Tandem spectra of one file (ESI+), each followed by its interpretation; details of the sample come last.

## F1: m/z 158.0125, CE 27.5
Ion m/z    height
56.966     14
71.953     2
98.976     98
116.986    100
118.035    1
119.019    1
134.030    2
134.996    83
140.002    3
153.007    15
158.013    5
Likely calcium adduct ion: CaC4H8NO3+. Estimated probability 0.91.

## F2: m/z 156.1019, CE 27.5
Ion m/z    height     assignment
69.071     11         C5H9+ loss of C3H5NO2
70.959     10
96.045     14         C5H6NO+ loss of C3H8O
97.053     11
97.065     11         C6H9O+ loss of C2H5NO
110.024    10
110.060    32         C6H8NO+ loss of C2H6O
110.097    16         C7H12N+ loss of CH2O2
111.081    67         C7H11O+ loss of CH3NO
126.091    30         C7H12NO+ loss of CH2O
138.091    64         C8H12NO+ loss of H2O
139.076    17         C8H11O2+ loss of NH3
150.969    33
156.102    100        C8H14NO2+ (precursor)
Ion C8H14NO2+, likely [M+H]+ of C8H13NO2; structure open. Estimated probability 0.88.

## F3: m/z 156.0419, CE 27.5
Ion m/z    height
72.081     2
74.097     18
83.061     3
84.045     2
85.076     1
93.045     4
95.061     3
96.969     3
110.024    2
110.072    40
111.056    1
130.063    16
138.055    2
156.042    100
Low-mass fragments fit 93.045 C5H5N2+, 84.045 C4H6NO+, 72.081 C4H10N+. No formula scored well. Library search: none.

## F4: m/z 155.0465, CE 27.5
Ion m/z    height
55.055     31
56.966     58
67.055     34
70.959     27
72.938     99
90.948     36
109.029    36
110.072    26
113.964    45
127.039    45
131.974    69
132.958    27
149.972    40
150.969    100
Low-mass fragments fit 127.039 C6H7O3+, 109.029 C6H5O2+. No formula scored well. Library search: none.

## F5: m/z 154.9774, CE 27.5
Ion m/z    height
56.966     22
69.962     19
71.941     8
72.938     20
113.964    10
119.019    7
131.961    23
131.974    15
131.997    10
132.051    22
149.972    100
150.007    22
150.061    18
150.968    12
Reads as inorganic or metal-containing ion. Estimated probability 0.80.

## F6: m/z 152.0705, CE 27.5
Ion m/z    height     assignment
85.029     1          C4H5O2+ loss of C4H5N
92.050     2          C6H6N+ loss of C2H4O2
93.058     1          C6H7N+•
97.029     2          C5H5O2+ loss of C3H5N
110.035    1
110.060    7          C6H8NO+ loss of C2H2O
117.040    1
122.060    2          C7H8NO+ loss of CH2O
134.060    7          C8H8NO+ loss of H2O
135.030    1
135.050    3
140.050    2
143.019    1
152.070    100        C8H10NO2+ (precursor)
Ion C8H10NO2+, likely [M+H]+ of C8H9NO2; structure open. Estimated probability 0.85.

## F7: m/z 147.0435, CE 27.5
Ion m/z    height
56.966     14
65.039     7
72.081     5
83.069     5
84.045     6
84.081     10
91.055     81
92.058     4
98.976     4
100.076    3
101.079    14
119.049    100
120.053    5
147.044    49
Precursor loses CO to 119.049. Low-mass fragments fit 91.055 C7H7+, 84.081 C5H10N+, 84.045 C4H6NO+. Often a marker: 91.055 (benzyl or tropylium); isomers are possible. No formula scored well. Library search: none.

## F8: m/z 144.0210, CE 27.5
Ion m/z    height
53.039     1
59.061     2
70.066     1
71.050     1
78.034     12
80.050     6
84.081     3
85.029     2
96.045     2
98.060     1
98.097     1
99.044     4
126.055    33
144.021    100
Low-mass fragments fit 96.045 C5H6NO+, 80.050 C5H6N+, 78.034 C5H4N+. No formula scored well. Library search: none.

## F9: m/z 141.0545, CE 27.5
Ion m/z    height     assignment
53.039     28         C4H5+ loss of C3H4O3
55.055     10         C4H7+ loss of C3H2O3
71.050     16         C4H7O+ loss of C3H2O2
81.034     100        C5H5O+ loss of C2H4O2
85.065     11         C5H9O+ loss of C2O2
95.013     9          C5H3O2+ loss of C2H6O
95.050     22         C6H7O+ loss of CH2O2
96.045     15
98.037     9
109.029    20         C6H5O2+ loss of CH4O
113.024    12         C5H5O3+ loss of C2H4
113.060    25         C6H9O2+ loss of CO
123.008    16
141.055    23         C7H9O3+ (precursor)
Ion C7H9O3+, likely [M+H]+ of C7H8O3; structure open. Estimated probability 0.75.

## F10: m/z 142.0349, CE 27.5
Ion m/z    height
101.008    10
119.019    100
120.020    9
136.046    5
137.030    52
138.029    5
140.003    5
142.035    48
Likely magnesium adduct ion: MgC4H8NO3+. Estimated probability 0.95.

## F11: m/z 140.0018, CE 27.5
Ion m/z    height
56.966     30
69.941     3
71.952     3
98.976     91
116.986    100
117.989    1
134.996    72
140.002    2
Reads as inorganic or metal-containing ion. Estimated probability 0.80.

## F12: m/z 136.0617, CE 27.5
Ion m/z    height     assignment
94.040     2          C4H4N3+ loss of CH2N2
119.035    6          C5H3N4+ loss of NH3
136.062    100        C5H6N5+ (precursor)
Ion formula C5H6N5+; adduct and structure open. Estimated probability 1.00.

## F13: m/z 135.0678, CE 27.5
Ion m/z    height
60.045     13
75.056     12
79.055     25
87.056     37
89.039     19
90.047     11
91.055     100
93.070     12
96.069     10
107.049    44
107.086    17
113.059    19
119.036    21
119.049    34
Precursor loses CH3NO to 90.047. Low-mass fragments fit 119.036 C5H3N4+, 107.049 C7H7O+, 93.070 C7H9+, 91.055 C7H7+, 89.039 C7H5+, 79.055 C6H7+. Often a marker: 91.055 (benzyl or tropylium); isomers are possible. No formula scored well. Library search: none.

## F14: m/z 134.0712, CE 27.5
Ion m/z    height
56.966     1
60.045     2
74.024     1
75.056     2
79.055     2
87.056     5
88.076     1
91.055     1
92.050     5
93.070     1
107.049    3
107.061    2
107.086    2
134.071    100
Tentatively 2-Aminobenzimidazole, N=c1[nH]c2ccccc2[nH]1 (C7H7N3, [M+H]+).

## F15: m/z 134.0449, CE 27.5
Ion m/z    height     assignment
57.034     10         C3H5O+ loss of CH3NO3
60.045     9          C2H6NO+ loss of C2H2O3
68.050     10
69.034     10
70.066     10
70.104     16
71.050     9
74.024     100        C2H4NO2+ loss of C2H4O2
74.061     12
87.056     13
88.040     57         C3H6NO2+ loss of CH2O2
98.061     40
116.071    11
119.019    11
[M+H]+ of C4H7NO4, probably Aspartic acid, NC(CC(=O)O)C(=O)O. Class: Carboxylic acids and derivatives. Estimated probability 0.88.
Chance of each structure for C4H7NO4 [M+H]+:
Aspartic acid, NC(CC(=O)O)C(=O)O 88%
something else 12%

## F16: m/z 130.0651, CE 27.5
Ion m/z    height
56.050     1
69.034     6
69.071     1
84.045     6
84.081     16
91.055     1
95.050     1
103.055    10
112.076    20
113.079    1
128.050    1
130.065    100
Best ion formula, uncertain: C9H8N+. The call may need more than this one scan.

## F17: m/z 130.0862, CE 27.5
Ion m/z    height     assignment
56.050     2
84.045     2
84.081     100        C5H10N+ loss of CH2O2
85.085     2
112.076    1
130.086    22         C6H12NO2+ (precursor)
Tentatively Pipecolic acid, O=C(O)C1CCCCN1 (C6H11NO2, [M+H]+). Estimated probability 0.61.
Chance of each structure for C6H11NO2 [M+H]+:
Pipecolic acid, O=C(O)C1CCCCN1 61%
something else 39%

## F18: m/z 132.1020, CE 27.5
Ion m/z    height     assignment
69.071     14         C5H9+ loss of CH5NO2
86.097     100        C5H12N+ loss of CH2O2
87.100     3
132.102    1          C6H14NO2+ (precursor)
[M+H]+ of C6H13NO2; probably Isoleucine, CCC(C)C(N)C(=O)O or a near isomer. Class: Carboxylic acids and derivatives. Estimated probability 0.83.
Chance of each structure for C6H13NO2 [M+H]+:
Isoleucine, CCC(C)C(N)C(=O)O 83%
something else 17%

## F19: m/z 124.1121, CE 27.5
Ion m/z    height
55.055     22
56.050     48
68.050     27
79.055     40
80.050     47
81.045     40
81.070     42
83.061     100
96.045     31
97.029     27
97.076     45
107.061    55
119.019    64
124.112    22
Best ion formula, uncertain: C8H14N+.

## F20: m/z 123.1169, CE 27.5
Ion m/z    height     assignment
67.055     18         C5H7+ loss of C4H8
79.055     14         C6H7+ loss of C3H8
80.050     16
81.045     9
81.071     100        C6H9+ loss of C3H6
83.061     13
95.050     30
95.086     19         C7H11+ loss of C2H4
96.045     9
97.076     8
100.025    10
107.061    9
118.035    12
123.117    39         C9H15+ (precursor)
Best ion formula, uncertain: C9H15+. The call may need more than this one scan. Estimated probability 0.84.

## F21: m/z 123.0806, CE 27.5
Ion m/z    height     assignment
67.055     62         C5H7+ loss of C3H4O
79.055     15         C6H7+ loss of C2H4O
80.050     35
81.045     14
81.071     74         C6H9+ loss of C2H2O
83.061     19
95.050     68         C6H7O+ loss of C2H4
95.086     45         C7H11+ loss of CO
96.045     19
97.076     14
100.025    18
107.061    14
118.035    22
123.081    100        C8H11O+ (precursor)
Ion C8H11O+, likely [M+H]+ of C8H10O; structure open. Estimated probability 0.74.

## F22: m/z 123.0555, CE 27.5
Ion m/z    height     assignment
53.039     1
67.055     1
78.034     1
80.050     27         C5H6N+ loss of HNCO
81.053     1
83.061     1
95.050     2
95.061     1
96.045     8          C5H6NO+ loss of HCN
100.025    1
106.029    2          C6H4NO+ loss of NH3
118.035    1
119.019    1
123.055    100        C6H7N2O+ (precursor)
[M+H]+ of C6H6N2O, probably Nicotinamide, NC(=O)c1cccnc1. Class: Pyridines and derivatives. Estimated probability 0.88.
Chance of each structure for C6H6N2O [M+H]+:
Nicotinamide, NC(=O)c1cccnc1 88%
something else 12%

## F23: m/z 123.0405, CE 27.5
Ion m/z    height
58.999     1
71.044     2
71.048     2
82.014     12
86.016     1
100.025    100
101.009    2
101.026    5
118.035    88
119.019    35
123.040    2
Likely magnesium adduct ion: MgC4H7N2O+. Estimated probability 0.82.

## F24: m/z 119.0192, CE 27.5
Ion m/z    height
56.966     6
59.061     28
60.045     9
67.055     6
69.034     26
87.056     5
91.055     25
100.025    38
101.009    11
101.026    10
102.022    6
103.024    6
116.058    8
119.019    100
Precursor loses H2O to 101.009. No formula scored well. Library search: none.

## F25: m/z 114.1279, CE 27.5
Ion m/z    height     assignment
56.966     10
58.066     53         C3H8N+ loss of C4H8
59.050     5
68.050     8
69.034     6
69.071     42         C5H9+ loss of C2H7N
70.066     15         C4H8N+ loss of C3H8
72.081     9          C4H10N+ loss of C3H6
72.938     17
74.048     12
74.061     6
86.061     5
97.076     8
114.128    100        C7H16N+ (precursor)
Ion C7H16N+, likely [M+H]+ of C7H15N; structure open. Class: Organonitrogen compounds. Estimated probability 0.90.
Chance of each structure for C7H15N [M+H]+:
N-ethylpiperidine, CCN1CCCCC1 25%
2-ethyl-N,N-dimethylcyclopropan-1-amine, CCC1CC1N(C)C 7%
CN(C)C1CC1(C)C 5%
something else 63%

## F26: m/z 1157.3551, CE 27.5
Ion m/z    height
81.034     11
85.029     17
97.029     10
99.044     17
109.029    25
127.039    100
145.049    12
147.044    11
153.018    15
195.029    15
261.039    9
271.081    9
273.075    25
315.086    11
Low-mass fragments fit 127.039 C6H7O3+, 109.029 C6H5O2+, 99.044 C5H7O2+, 97.029 C5H5O2+, 85.029 C4H5O2+, 81.034 C5H5O+. No formula scored well. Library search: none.

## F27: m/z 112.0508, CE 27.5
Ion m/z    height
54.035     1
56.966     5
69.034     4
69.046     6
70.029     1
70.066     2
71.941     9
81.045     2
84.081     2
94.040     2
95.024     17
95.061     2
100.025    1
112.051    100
Ion C4H6N3O+, likely [M+H]+ of C4H5N3O; structure open.

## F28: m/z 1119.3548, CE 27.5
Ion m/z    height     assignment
81.034     6          C5H5O+
85.029     8          C4H5O2+
97.029     6          C5H5O2+
99.044     8          C5H7O2+
109.029    12         C6H5O2+
127.039    70         C6H7O3+
145.049    6          C6H9O4+
271.081    6          C12H15O7+
339.086    8          C19H15O6+
363.086    4
375.122    4          C23H19O5+
378.109    10
393.133    32         C23H21O6+
411.143    100        C23H23O7+
Best ion formula, uncertain: C52H63O27+. Estimated probability 0.59.

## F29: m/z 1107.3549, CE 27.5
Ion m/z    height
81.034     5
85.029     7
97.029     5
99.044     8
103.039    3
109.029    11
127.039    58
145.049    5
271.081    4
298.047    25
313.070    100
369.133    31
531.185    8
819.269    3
Low-mass fragments fit 127.039 C6H7O3+, 109.029 C6H5O2+, 99.044 C5H7O2+, 97.029 C5H5O2+, 85.029 C4H5O2+, 81.034 C5H5O+. No formula scored well. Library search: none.

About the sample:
Source given for the study: Ormosia hosiei
Mass spectrometer: Q Exactive
Project: Reference metabolome of Ormosia hosiei, several tissues, redundant spectra removed
